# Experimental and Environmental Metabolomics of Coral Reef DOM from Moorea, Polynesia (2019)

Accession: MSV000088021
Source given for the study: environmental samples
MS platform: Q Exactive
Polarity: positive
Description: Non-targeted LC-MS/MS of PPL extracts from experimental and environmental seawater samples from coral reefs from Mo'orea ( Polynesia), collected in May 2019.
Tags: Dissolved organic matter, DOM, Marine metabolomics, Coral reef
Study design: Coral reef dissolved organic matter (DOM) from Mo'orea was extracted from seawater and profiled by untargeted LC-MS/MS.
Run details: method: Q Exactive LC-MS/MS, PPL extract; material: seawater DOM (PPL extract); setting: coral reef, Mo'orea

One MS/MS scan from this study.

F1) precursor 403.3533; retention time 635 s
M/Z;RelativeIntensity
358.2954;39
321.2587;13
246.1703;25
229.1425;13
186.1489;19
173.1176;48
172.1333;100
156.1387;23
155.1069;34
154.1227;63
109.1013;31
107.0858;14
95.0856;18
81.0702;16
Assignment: Best ion formula, uncertain: C22H47N2O4+. Estimated probability 0.56.
Peak assignments: 81.0702 C6H9+; 95.0856 C7H11+; 107.0858 C8H11+; 109.1013 C8H13+; 154.1227 C9H16NO+; 155.1069 C9H15O2+; 156.1387 C9H18NO+; 172.1333 C9H18NO2+; 173.1176 C9H17O3+; 186.1489 C10H20NO2+; 246.1703 C12H24NO4+ (C10H23N lost); 358.2954 C20H40NO4+ (C2H7N lost)
